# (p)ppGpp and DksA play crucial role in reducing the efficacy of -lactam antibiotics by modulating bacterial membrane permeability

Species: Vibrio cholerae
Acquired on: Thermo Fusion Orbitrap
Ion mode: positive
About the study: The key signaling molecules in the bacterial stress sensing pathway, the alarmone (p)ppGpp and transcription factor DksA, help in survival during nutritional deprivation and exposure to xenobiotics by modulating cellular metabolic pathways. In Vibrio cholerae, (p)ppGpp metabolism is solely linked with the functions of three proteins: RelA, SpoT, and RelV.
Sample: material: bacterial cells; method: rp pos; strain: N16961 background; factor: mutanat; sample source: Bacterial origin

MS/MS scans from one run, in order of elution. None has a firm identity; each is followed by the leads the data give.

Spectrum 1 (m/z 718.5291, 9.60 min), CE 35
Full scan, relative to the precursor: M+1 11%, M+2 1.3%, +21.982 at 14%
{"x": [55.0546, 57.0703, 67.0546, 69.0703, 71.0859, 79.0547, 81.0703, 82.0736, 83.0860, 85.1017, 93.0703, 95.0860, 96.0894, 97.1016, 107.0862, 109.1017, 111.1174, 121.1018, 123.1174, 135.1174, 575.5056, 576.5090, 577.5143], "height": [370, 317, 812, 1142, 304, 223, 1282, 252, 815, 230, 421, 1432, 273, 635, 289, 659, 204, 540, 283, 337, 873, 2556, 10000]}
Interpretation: Fragments with one fitting formula: 95.0860 C7H11+, 83.0860 C6H11+, 81.0703 C6H9+, 69.0703 C5H9+, 67.0546 C5H7+.

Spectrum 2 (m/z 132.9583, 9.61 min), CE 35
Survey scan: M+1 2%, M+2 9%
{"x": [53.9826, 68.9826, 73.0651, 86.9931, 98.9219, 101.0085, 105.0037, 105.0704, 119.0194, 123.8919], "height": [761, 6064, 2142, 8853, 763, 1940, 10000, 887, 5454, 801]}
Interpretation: No annotation.

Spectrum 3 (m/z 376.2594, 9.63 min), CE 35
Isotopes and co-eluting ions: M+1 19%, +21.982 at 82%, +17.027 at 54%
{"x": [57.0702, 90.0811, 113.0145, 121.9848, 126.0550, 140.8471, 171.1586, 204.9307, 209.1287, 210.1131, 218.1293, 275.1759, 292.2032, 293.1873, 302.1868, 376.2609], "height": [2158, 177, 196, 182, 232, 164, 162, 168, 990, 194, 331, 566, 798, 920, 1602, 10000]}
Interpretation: Likely CC(C)(C)C(=O)Nc1cc(NC(=O)C(C)(C)C)cc(NC(=O)C(C)(C)C)c1 (C21H33N3O3, [M+H]+). Class: Benzene and substituted derivatives. Confidence 0.73.
Ranked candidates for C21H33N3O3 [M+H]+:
0.73 CC(C)(C)C(=O)Nc1cc(NC(=O)C(C)(C)C)cc(NC(=O)C(C)(C)C)c1
0.27 not listed

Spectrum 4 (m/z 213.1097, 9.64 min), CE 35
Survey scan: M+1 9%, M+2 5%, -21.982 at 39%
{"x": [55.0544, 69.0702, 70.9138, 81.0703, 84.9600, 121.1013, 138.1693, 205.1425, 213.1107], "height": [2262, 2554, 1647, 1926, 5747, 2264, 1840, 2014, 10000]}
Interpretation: Ion formula probably C9H18NaO4+.

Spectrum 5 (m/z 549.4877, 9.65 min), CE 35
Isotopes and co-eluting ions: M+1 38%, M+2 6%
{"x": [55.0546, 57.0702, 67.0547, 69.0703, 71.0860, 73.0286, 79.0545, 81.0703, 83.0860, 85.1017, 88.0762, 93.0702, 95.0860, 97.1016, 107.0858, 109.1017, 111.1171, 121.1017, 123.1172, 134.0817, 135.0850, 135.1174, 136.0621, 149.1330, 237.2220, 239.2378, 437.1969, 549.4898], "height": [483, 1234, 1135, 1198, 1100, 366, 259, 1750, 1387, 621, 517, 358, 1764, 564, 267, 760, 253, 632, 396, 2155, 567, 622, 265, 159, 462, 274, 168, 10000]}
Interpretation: Ion formula probably C35H65O4+. Confidence 0.85.

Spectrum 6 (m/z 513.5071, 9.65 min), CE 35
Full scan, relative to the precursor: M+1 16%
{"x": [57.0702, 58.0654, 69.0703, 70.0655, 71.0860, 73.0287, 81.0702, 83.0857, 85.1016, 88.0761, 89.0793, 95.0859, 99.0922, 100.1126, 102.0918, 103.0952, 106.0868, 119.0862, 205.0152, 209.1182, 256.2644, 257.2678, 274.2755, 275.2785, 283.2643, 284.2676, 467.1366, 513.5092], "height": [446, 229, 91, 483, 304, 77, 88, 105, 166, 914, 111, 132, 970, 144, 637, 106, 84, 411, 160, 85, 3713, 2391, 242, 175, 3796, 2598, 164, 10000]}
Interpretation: Composition C32H66NO3+; not identified further. What was isolated is the M+1 isotope of that ion. Confidence 0.97.

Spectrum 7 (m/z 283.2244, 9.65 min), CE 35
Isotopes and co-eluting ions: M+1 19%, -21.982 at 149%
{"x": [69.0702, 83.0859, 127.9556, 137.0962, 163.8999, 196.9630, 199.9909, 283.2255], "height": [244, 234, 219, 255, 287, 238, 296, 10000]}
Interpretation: Composition C15H32NaO3+; not identified further. This ion alone may not settle the call.

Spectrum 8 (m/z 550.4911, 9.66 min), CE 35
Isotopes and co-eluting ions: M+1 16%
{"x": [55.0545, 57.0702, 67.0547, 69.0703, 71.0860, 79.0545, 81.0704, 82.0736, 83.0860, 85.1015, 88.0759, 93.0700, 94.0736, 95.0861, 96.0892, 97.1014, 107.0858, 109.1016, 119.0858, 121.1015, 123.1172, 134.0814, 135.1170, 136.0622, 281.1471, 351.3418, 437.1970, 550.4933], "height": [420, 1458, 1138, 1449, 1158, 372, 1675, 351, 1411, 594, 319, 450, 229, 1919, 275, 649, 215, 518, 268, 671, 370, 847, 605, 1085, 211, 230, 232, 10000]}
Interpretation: Ion formula probably C35H65O4+.
